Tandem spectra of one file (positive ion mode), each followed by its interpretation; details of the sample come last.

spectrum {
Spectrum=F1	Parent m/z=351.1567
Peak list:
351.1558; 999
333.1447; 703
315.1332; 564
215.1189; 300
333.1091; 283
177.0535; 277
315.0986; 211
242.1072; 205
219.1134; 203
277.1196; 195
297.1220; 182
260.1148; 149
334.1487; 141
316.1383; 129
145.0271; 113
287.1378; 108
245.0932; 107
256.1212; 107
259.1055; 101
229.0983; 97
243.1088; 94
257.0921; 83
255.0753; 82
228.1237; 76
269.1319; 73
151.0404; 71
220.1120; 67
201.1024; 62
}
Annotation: Likely formula C17H22N2O6 ([M+H]+, ion C17H23N2O6+). Elutes at 138 s.

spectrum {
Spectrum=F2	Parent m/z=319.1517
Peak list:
277.1296; 999 (C13H17N4O3+ loss of CH2N2)
259.1194; 394 (C13H15N4O2+ loss of CH4N2O)
302.1251; 312 (C14H16N5O3+ loss of NH3)
171.0987; 242
231.0780; 213
284.1153; 161 (C14H14N5O2+ loss of H2O + NH3)
233.1398; 127 (C12H17N4O+ loss of C2H2N2O2)
278.1362; 113
319.1492; 72 (C14H19N6O3+ precursor)
150.0570; 70
132.0468; 55
140.0779; 49
126.0640; 47
172.1042; 47
187.0863; 47 (C11H11N2O+)
147.0444; 42 (C9H7O2+)
127.0714; 42
202.0975; 37
230.0864; 37
221.0681; 37
188.0666; 36
165.0645; 36
242.0952; 35
233.0803; 31
303.1288; 31
173.1309; 30
203.0895; 28
285.1179; 28
}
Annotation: Ion formula probably C14H19N6O3+. (p = 0.77). Elutes at 120 s.

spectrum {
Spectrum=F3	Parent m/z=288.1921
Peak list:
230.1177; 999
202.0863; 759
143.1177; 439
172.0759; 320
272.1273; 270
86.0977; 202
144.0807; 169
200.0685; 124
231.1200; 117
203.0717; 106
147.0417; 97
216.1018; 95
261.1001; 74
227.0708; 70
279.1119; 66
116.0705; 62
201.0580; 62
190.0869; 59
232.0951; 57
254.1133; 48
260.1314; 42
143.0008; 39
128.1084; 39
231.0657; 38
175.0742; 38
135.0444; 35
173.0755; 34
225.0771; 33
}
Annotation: Fragments with one fitting formula: 143.1177 C7H15N2O+, 116.0705 C5H10NO2+. Elutes at 124 s.

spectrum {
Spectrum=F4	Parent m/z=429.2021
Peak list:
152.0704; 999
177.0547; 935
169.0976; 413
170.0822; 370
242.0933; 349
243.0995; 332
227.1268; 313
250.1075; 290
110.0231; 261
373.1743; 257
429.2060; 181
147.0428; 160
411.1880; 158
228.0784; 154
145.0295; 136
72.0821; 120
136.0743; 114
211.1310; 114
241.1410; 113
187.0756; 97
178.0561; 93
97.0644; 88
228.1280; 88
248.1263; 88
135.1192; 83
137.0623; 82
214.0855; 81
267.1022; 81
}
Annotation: Fragments with one fitting formula: 169.0976 C8H13N2O2+, 152.0704 C8H10NO2+, 97.0644 C6H9O+. Elutes at 154 s.

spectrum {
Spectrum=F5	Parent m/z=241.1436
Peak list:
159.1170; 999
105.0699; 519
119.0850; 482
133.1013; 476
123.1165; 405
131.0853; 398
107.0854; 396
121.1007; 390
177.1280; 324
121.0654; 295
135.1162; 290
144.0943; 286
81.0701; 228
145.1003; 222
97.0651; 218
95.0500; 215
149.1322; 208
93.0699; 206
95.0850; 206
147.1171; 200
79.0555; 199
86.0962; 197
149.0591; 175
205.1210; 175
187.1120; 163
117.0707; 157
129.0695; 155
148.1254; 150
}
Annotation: Neutral losses: 3 H2O to 187.1120, CH2O2 + H2O to 177.1280, C6H10O4 to 95.0850. Fragments with one fitting formula: 149.1322 C11H17+, 147.1171 C11H15+, 133.1013 C10H13+, 123.1165 C9H15+, 107.0854 C8H11+, 105.0699 C8H9+, 97.0651 C6H9O+, 95.0850 C7H11+, 93.0699 C7H9+, 86.0962 C5H12N+, 81.0701 C6H9+. Elutes at 111 s.

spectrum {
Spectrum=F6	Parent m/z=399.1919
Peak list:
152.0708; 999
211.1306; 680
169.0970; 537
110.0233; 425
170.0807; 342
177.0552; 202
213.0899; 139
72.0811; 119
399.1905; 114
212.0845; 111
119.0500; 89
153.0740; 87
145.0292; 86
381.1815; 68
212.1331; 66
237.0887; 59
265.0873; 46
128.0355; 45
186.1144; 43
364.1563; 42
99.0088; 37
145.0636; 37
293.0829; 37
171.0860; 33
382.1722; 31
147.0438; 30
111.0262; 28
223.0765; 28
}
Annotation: Fragments with one fitting formula: 169.0970 C8H13N2O2+, 152.0708 C8H10NO2+, 110.0233 C5H4NO2+, 72.0811 C4H10N+. Elutes at 161 s.

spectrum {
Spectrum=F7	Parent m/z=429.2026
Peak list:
177.0549; 999 (C10H9O3+)
145.0277; 189 (C9H5O2+)
152.0692; 179
343.1652; 163 (C19H23N2O4+ loss of C4H6O2)
170.0814; 147 (C8H12NO3+)
169.0977; 143 (C8H13N2O2+)
178.0587; 128
110.0238; 118 (C5H4NO2+)
151.0388; 92 (C8H7O3+)
429.2033; 90 (C23H29N2O6+ precursor)
216.1209; 73
242.0939; 50
150.0887; 49
344.1664; 47
265.1532; 44
153.0725; 41
325.0685; 41
243.1034; 40
391.1847; 36
167.1188; 36
213.1220; 36
248.1302; 35
117.0325; 31
136.0771; 29
261.0287; 29
198.1108; 27
373.1752; 25
411.1942; 25
}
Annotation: Ion formula probably C23H29N2O6+. (p = 0.53). Elutes at 116 s.

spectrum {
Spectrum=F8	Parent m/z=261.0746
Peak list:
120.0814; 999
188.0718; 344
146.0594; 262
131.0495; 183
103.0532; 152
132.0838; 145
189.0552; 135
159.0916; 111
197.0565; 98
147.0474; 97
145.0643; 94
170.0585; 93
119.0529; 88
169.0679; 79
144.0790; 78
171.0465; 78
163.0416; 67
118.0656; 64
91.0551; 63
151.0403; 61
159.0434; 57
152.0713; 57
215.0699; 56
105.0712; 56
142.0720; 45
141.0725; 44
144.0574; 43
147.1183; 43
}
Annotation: Fragments with one fitting formula: 118.0656 C8H8N+. Elutes at 101 s.

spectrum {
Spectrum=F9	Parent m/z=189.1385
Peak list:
144.0815; 999 (C10H10N+ loss of C2H7N)
143.0731; 151 (C10H9N+•)
145.0833; 131
155.0612; 95
160.0753; 85
115.0559; 67
118.0671; 52
129.0710; 46
117.0612; 45
145.0643; 34
}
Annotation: Ion formula probably C12H17N2+. The call may need more than this one scan. (p = 0.82). Elutes at 108 s.

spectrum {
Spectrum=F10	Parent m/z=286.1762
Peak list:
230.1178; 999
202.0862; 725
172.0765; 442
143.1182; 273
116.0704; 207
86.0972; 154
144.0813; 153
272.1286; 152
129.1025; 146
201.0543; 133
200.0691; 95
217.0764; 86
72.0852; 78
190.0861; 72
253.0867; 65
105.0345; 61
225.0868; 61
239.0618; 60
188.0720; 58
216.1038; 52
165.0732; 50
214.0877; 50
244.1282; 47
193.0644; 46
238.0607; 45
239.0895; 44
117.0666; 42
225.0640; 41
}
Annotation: Fragments with one fitting formula: 143.1182 C7H15N2O+, 129.1025 C6H13N2O+, 116.0704 C5H10NO2+. Elutes at 134 s.

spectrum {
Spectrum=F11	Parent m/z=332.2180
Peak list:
173.1287; 999 (C8H17N2O2+)
147.0443; 344 (C9H7O2+)
137.0594; 299 (C8H9O2+)
167.0697; 268 (C9H11O3+)
204.1017; 203 (C12H14NO2+)
146.0588; 161
187.1439; 157 (C9H19N2O2+)
128.1072; 156 (C7H14NO+)
149.0582; 155 (C7H7N3O+•)
188.0710; 154
174.1314; 111
74.0613; 109
101.0712; 100 (C4H9N2O+)
86.0964; 77 (C5H12N+)
123.0461; 73
100.0761; 71 (C5H10NO+)
119.0533; 67
129.1069; 62
188.1452; 61
112.0734; 59
231.1694; 57
72.0808; 55 (C4H10N+)
168.0755; 51
120.0792; 49
255.0954; 47
138.0571; 44
148.0502; 43
287.1010; 42
}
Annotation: Likely formula C15H29N3O5 ([M+H]+, ion C15H30N3O5+). (p = 0.71). Elutes at 158 s.
Chance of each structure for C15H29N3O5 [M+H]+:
Thr-Val-Ile, CCC(C)C(NC(=O)C(NC(=O)C(N)C(C)O)C(C)C)C(=O)O 0.21
Thr-Val-Leu, CC(C)CC(NC(=O)C(NC(=O)C(N)C(C)O)C(C)C)C(=O)O 0.14
Ser-Ile-Ile, CCC(C)C(NC(=O)C(NC(=O)C(N)CO)C(C)CC)C(=O)O 0.08
Ser-Ile-Leu, CCC(C)C(NC(=O)C(N)CO)C(=O)NC(CC(C)C)C(=O)O 0.04
Ser-Leu-Ile, CCC(C)C(NC(=O)C(CC(C)C)NC(=O)C(N)CO)C(=O)O 0.03
none of these 0.50

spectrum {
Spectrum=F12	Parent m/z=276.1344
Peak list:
188.0709; 999 (C11H10NO2+ loss of C3H8N2O)
146.0600; 539 (C9H8NO+)
144.0809; 127 (C10H10N+)
159.0916; 118 (C10H11N2+)
189.0738; 97
132.0810; 74 (C9H10N+)
170.0602; 66 (C11H8NO+)
118.0648; 55 (C8H8N+)
147.0628; 49
205.0965; 40
147.0447; 40
130.0644; 37
142.0651; 26
145.0671; 24
145.0831; 20
}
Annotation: Likely Alanyl-tryptophan, CC(N)C(=O)NC(Cc1c[nH]c2ccccc12)C(=O)O or a close isomer (C14H17N3O3, [M+H]+). Class: Carboxylic acids and derivatives. (p = 0.71). Elutes at 99 s.
Chance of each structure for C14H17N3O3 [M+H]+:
Alanyl-tryptophan, CC(N)C(=O)NC(Cc1c[nH]c2ccccc12)C(=O)O 0.71
none of these 0.29

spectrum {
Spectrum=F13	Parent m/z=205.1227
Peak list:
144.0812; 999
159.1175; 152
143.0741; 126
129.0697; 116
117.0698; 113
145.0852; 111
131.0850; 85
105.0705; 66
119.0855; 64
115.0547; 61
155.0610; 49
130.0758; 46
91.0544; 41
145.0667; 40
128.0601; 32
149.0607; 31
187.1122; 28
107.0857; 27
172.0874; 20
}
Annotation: Composition C13H17O2+; not identified further. Another ion of the same compound would help confirm this. Much of the strong signal is not assigned to this ion. Elutes at 111 s.

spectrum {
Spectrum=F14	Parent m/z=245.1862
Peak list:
86.0968; 999 (C5H12N+)
145.0271; 122
177.0559; 121
133.1027; 97
187.0838; 72
95.0495; 65 (C6H7O+)
119.0862; 64 (C9H11+)
124.9922; 61
132.1057; 57
105.0744; 56
147.0444; 56
143.0031; 55
137.0935; 53
93.0706; 51 (C7H9+)
157.0637; 50
109.0653; 46 (C7H9O+)
129.0677; 46
}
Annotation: Tentatively Leucylleucine, CC(C)CC(N)C(=O)NC(CC(C)C)C(=O)O or a related isomer (C12H24N2O3, [M+H]+). Class: Carboxylic acids and derivatives. (p = 0.56). Elutes at 146 s.
Chance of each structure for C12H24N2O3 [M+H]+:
Leucylleucine, CC(C)CC(N)C(=O)NC(CC(C)C)C(=O)O 0.13
H-Leu-Ile-OH, CCC(C)C(NC(=O)C(N)CC(C)C)C(=O)O 0.07
H-Ile-Leu-OH, CCC(C)C(N)C(=O)NC(CC(C)C)C(=O)O 0.05
none of these 0.75

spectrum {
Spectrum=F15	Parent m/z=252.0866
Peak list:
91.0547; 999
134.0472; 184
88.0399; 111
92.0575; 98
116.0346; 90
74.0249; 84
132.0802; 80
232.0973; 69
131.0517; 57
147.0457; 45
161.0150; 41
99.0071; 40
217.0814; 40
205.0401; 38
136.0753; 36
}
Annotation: Tentative formulas, best first: C12H14NO5+, score 0.82. The first would be C12H13NO5 as [M+H]+. Assuming C12H14NO5+: fragments: 132.0802 C9H10N+, 116.0346 C4H6NO3+, 99.0071 C4H3O3+, 91.0547 C7H7+, 88.0399 C3H6NO2+. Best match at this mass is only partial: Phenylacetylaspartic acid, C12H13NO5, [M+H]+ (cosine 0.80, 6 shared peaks). Elutes at 141 s.

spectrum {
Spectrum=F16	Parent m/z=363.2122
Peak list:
200.1284; 999 (C10H18NO3+)
186.1127; 880 (C9H16NO3+)
309.1805; 359 (C16H25N2O4+ loss of 3 H2O)
150.0913; 349 (C9H12NO+)
168.1016; 328 (C9H14NO2+)
204.1240; 203 (C9H18NO4+)
218.1395; 193 (C10H20NO4+)
307.1641; 153
182.1184; 137 (C10H16NO2+)
152.1080; 131 (C9H14NO+)
147.0429; 119
201.1292; 104
325.1762; 100
164.1059; 99
187.1161; 67
116.0719; 53
327.1909; 51 (C16H27N2O5+ loss of 2 H2O)
241.1531; 51
281.1878; 50
114.0918; 48 (C6H12NO+)
144.0636; 47
120.0788; 45
151.0940; 45
263.1769; 45
310.1801; 44
170.0797; 42
210.1114; 41
126.0545; 38
}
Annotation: Likely formula C16H30N2O7 ([M+H]+, ion C16H31N2O7+). (p = 0.88). Elutes at 103 s.

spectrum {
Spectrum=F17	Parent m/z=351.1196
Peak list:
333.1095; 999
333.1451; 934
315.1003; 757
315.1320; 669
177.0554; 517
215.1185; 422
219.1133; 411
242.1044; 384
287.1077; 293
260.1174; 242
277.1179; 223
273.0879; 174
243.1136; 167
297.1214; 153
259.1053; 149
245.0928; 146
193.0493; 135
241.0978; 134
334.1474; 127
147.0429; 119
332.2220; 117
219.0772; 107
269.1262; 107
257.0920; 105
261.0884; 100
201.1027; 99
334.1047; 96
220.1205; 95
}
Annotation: Likely formula C16H18N2O7 ([M+H]+, ion C16H19N2O7+). Elutes at 137 s.

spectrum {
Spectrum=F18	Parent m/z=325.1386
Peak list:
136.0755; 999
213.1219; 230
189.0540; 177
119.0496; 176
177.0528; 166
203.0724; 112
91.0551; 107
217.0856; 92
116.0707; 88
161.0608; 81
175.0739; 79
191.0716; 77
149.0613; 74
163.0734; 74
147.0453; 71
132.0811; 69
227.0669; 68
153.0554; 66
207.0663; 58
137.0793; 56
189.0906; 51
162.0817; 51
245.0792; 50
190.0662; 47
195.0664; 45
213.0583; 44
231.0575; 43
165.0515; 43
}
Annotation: Fragments with one fitting formula: 136.0755 C8H10NO+, 132.0811 C9H10N+, 116.0707 C5H10NO2+. Elutes at 101 s.

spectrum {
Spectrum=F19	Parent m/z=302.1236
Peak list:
137.0598; 999 (C8H9O2+)
182.0813; 721 (C9H12NO3+)
152.0702; 253 (C8H10NO2+)
164.0705; 195 (C9H10NO2+)
136.0755; 181 (C8H10NO+)
178.0864; 161 (C10H12NO2+)
206.0818; 154 (C11H12NO3+ loss of C2H8O4)
140.0704; 103 (C7H10NO2+)
138.0627; 98
154.0864; 98 (C8H12NO2+)
122.0363; 89
183.0845; 77
181.0656; 53
97.0288; 52 (C5H5O2+)
153.0730; 49
126.0552; 47 (C6H8NO2+)
85.0292; 41 (C4H5O2+)
125.0588; 40
150.0902; 37
165.0741; 36
248.0943; 36
109.0277; 32
213.0893; 32
108.0800; 26
126.0913; 26
127.0386; 26
241.0836; 21
207.0813; 20
}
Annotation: Likely formula C13H19NO7 ([M+H]+, ion C13H20NO7+). (p = 0.75). Elutes at 130 s.

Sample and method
Source given for the study: food metagenome
MS platform: maXis
Study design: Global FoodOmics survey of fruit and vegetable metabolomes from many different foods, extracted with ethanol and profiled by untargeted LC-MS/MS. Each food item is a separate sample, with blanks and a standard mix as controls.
Extract: ethanol
Method: dilution 1x
Study: GFOP - Food - Plate16 fruit/veg
MassIVE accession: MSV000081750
